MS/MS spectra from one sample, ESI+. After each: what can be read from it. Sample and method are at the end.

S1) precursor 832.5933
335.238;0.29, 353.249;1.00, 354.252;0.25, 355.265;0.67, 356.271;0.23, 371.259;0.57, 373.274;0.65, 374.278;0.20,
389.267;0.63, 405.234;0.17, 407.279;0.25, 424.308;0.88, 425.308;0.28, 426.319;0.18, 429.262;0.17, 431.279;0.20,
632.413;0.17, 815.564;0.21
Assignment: Ion formula probably C48H82NO10+. Estimated probability 0.57. Observed at 5.2 min.
Peak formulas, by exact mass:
m/z 335.238 C24H31O+
m/z 353.249 C24H33O2+
m/z 355.265 C24H35O2+
m/z 371.259 C24H35O3+
m/z 373.274 C24H37O3+
m/z 389.267 C24H37O4+
m/z 424.308 C24H42NO5+
m/z 426.319 C31H40N+

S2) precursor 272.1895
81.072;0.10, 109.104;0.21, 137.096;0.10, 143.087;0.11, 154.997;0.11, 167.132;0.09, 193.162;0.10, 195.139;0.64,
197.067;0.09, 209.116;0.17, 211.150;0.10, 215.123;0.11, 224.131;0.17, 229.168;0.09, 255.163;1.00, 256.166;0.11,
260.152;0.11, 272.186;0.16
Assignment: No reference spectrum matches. No formula scored well. Losses from the precursor: NH3 to 255.163. Observed at 5.3 min.

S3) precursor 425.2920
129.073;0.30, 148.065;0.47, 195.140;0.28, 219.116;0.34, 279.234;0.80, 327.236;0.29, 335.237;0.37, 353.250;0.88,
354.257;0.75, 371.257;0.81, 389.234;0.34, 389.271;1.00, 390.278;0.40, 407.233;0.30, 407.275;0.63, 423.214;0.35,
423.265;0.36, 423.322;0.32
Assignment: Likely formula C24H40O6 ([M+H]+, ion C24H41O6+). Observed at 6.1 min.

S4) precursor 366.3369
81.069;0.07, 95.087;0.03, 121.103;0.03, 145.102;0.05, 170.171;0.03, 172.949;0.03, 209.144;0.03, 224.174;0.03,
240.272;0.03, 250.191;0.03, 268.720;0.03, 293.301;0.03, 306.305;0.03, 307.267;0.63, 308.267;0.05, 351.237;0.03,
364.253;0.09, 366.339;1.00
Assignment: Ion formula probably C23H44NO2+. A better scan would help confirm this. Estimated probability 0.81. Observed at 8.1 min.
Peak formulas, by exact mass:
m/z 81.069 C6H9+
m/z 95.087 C7H11+
m/z 121.103 C9H13+
m/z 145.102 C11H13+
m/z 307.267 C20H35O2+ (C3H9N lost)
m/z 366.339 precursor

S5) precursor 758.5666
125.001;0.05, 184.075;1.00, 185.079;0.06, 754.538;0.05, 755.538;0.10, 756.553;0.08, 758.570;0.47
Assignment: Tentatively the lipid PC 34:2 (C42H80NO8P, [M+H]+). Estimated probability 0.52. Observed at 10.9 min.
Peak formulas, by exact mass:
m/z 125.001 C2H6O4P+
m/z 758.570 precursor

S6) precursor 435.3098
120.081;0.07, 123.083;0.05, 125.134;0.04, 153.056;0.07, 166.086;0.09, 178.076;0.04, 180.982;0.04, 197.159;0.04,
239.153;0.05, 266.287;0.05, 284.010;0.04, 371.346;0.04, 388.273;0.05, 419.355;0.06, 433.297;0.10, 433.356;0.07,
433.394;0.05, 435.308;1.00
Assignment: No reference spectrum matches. No formula scored well. Small ions: 125.134 C9H17+. Observed at 11.2 min.

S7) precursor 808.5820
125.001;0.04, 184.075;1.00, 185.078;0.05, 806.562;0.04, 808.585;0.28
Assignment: Tentatively CCCCCCCCCCCCCCCC(=O)OCC(COP(=O)([O-])OCC[N+](C)(C)C)OC(=O)CCCCCCCC1OOC(CCCCCCCC)O1 or a related isomer (C42H82NO11P, [M+H]+). Class: Glycerophospholipids. Estimated probability 0.52. Observed at 11.7 min.
Peak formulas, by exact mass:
m/z 125.001 C2H6O4P+

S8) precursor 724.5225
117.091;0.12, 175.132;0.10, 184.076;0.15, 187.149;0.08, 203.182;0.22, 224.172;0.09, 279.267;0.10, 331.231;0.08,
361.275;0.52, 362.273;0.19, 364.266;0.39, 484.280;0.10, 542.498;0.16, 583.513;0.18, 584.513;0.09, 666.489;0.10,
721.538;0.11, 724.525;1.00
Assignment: Ion formula probably C39H76NNaO7P+. Another ion of the same compound would help confirm this. Estimated probability 0.52. Observed at 13.7 min.
Peak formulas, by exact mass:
m/z 117.091 C6H13O2+
m/z 175.132 C9H19O3+
m/z 184.076 C12H10NO+
m/z 187.149 C14H19+
m/z 279.267 C17H36NaO+
m/z 364.266 C25H34NO+
m/z 484.280 C23H44NNaO6P+
m/z 584.513 C33H72NNaO3P+
m/z 724.525 precursor

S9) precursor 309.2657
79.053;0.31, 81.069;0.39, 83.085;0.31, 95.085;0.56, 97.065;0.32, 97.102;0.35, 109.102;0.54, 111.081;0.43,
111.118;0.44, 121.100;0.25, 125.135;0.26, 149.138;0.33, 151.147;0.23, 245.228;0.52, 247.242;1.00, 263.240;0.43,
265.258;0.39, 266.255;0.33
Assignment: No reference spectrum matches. No formula scored well. Small ions: 109.102 C8H13+, 97.102 C7H13+, 83.085 C6H11+. Observed at 15.0 min.

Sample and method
Species: Mus musculus
Mass spectrometer: maXis
Preparation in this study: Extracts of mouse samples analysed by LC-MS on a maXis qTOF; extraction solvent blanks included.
Genotype: Cd8a knockout
Model: MUP-uPA
Title: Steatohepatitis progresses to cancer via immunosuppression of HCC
Tags: HCC, NAFLD, NASH
